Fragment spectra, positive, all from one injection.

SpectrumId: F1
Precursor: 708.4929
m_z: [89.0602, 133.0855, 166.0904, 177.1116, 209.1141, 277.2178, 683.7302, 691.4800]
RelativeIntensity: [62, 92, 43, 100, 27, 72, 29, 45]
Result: Likely formula C36H66O12 ([M+NH4]+, ion C36H70NO12+). This scan alone may not settle the call. Estimated probability 0.82. RT 6.8 min.
Fragment ions: 89.0602: C4H9O2+; 133.0855: C6H13O3+; 177.1116: C8H17O4+
Possible structures for C36H66O12 [M+NH4]+ (probability): Octoxynol-11, CC(C)(C)CC(C)(C)c1ccc(OCCOCCOCCOCCOCCOCCOCCOCCOCCOCCOCCO)cc1 42%; CCCCCCCCc1ccc(OCCOCCOCCOCCOCCOCCOCCOCCOCCOCCOCCO)cc1 9%; other 49%

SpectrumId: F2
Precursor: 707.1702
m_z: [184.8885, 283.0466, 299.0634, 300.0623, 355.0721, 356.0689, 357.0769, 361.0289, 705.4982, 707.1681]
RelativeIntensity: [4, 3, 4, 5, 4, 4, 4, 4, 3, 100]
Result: Likely siloxane background ion. This scan alone may not settle the call. Estimated probability 0.93. RT 9.3 min.

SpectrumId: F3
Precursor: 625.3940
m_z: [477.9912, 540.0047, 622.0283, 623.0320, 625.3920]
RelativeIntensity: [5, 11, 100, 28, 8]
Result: Ion formula C32H58NaO10+; adduct and structure open. This ion alone may not settle the call. Much of the strong signal is not assigned to this ion. RT 10.5 min.

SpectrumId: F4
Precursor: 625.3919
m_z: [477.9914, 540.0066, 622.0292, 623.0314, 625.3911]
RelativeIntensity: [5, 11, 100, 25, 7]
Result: Ion formula probably C32H58NaO10+. This ion alone may not settle the call. Much of the strong signal is not assigned to this ion. RT 10.4 min.

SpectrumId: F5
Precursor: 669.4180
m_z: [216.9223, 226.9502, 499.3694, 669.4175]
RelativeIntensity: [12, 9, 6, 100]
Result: Ion formula probably C34H62NaO11+. This ion alone may not settle the call. RT 10.5 min.

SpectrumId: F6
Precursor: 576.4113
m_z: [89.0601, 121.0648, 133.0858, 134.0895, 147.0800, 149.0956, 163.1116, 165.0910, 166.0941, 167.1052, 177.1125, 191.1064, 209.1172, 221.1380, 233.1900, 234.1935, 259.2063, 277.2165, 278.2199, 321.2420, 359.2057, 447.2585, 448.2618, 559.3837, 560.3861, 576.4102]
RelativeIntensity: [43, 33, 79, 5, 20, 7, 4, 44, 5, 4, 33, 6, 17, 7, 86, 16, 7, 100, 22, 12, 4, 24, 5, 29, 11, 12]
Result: [M+NH4]+ of C30H54O9; best candidate, uncertain: Anapoe-X-114, CC(C)(C)CC(C)(C)c1ccc(OCCOCCOCCOCCOCCOCCOCCOCCO)cc1. Estimated probability 0.59. RT 6.7 min.
Fragment ions: 89.0601: C4H9O2+; 121.0648: C8H9O+; 133.0858: C6H13O3+; 147.0800: C10H11O+; 149.0956: C10H13O+; 163.1116: C11H15O+; 165.0910: C10H13O2+; 177.1125: C8H17O4+; 191.1064: C12H15O2+; 209.1172: C12H17O3+; 221.1380: C10H21O5+; 233.1900: C16H25O+; 259.2063: C18H27O+; 277.2165: C18H29O2+; 359.2057: C18H31O7+; 447.2585: C22H39O9+ (C8H19N lost); 559.3837: C30H55O9+ (NH3 lost); 576.4102: C30H58NO9+ (precursor)
Possible structures for C30H54O9 [M+NH4]+ (probability): Anapoe-X-114, CC(C)(C)CC(C)(C)c1ccc(OCCOCCOCCOCCOCCOCCOCCOCCO)cc1 59%; other 41%

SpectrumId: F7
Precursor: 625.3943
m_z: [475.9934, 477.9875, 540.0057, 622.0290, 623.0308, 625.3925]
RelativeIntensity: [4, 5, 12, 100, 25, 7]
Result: Ion formula probably C32H58NaO10+. This ion alone may not settle the call. Much of the strong signal is not assigned to this ion. RT 10.3 min.

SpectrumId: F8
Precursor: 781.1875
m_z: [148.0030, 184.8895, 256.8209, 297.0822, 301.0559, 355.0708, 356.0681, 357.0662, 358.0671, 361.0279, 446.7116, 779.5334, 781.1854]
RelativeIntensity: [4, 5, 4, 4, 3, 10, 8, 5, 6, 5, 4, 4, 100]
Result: Likely siloxane background ion. This scan alone may not settle the call. Estimated probability 0.93. RT 9.8 min.

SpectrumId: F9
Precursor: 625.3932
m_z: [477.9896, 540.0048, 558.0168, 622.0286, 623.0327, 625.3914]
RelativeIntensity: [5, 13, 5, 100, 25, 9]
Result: Ion formula probably C32H58NaO10+. This ion alone may not settle the call. Much of the strong signal is not assigned to this ion. RT 10.5 min.

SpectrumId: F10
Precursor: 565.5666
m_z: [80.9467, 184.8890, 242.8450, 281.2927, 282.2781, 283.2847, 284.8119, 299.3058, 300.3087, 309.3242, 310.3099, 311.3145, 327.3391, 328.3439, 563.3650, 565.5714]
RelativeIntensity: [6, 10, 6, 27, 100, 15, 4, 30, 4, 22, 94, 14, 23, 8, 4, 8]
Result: Ion formula probably C36H73N2O2+. The call may need more than this one scan. Estimated probability 0.83. RT 9.3 min.
Fragment ions: 282.2781: C18H36NO+; 299.3058: C18H39N2O+; 310.3099: C20H40NO+; 565.5714: C36H73N2O2+ (precursor)
Possible structures for C36H72N2O2 [M+H]+ (probability): N-[2-(hexadecanoylamino)ethyl]octadecanamide, CCCCCCCCCCCCCCCCCC(=O)NCCNC(=O)CCCCCCCCCCCCCCC 11%; CCCCCCCCCCCCCCCC(=O)NCCN(CC)C(=O)CCCCCCCCCCCCCCC (in silico) 5%; other 84%

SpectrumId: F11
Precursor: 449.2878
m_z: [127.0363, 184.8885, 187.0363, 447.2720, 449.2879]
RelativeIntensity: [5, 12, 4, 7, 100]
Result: Ion formula probably C24H42NaO6+. RT 9.7 min.

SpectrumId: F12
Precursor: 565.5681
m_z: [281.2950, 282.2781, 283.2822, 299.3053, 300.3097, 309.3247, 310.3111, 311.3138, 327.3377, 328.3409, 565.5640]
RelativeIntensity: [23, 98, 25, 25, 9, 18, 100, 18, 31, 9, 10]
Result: Likely N-[2-(hexadecanoylamino)ethyl]octadecanamide, CCCCCCCCCCCCCCCCCC(=O)NCCNC(=O)CCCCCCCCCCCCCCC or a close isomer (C36H72N2O2, [M+H]+). Likely class: Fatty Acyls. Estimated probability 0.73. RT 9.4 min.
Fragment ions: 281.2950: C18H37N2+; 282.2781: C18H36NO+; 299.3053: C18H39N2O+; 310.3111: C20H40NO+; 327.3377: C20H43N2O+; 565.5640: C36H73N2O2+ (precursor)
Possible structures for C36H72N2O2 [M+H]+ (probability): N-[2-(hexadecanoylamino)ethyl]octadecanamide, CCCCCCCCCCCCCCCCCC(=O)NCCNC(=O)CCCCCCCCCCCCCCC 73%; other 27%

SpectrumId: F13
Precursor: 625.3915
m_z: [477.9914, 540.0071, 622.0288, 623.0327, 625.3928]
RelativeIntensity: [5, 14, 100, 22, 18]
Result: Ion formula C32H58NaO10+; adduct and structure open. This ion alone may not settle the call. Much of the strong signal is not assigned to this ion. RT 10.9 min.

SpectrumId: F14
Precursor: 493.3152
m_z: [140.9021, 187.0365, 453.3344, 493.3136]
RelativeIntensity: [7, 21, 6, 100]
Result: Likely formula C26H46O7 ([M+Na]+, ion C26H46NaO7+). This ion alone may not settle the call. Estimated probability 0.72. RT 9.9 min.

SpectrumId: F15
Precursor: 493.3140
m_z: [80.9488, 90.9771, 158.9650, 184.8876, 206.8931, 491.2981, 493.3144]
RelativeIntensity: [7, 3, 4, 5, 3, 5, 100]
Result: Ion formula C26H46NaO7+; adduct and structure open. This ion alone may not settle the call. RT 10.4 min.

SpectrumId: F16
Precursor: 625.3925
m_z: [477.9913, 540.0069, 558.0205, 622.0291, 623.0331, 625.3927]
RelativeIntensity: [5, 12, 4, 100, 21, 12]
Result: Ion formula probably C32H58NaO10+. This ion alone may not settle the call. Much of the strong signal is not assigned to this ion. RT 10.5 min.

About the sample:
Organism or sample type: Homo sapiens
Acquired on: maXis
Preparation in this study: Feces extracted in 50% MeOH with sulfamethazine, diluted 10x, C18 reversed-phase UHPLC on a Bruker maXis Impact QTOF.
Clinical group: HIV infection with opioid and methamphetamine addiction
Extract: 50% methanol
Method: C18 RP-UHPLC, Bruker maXis Impact
Material: feces
Treatment: with buffer
Project: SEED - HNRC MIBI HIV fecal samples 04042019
Tags: CMI, SEED, HIV, fecal, Human
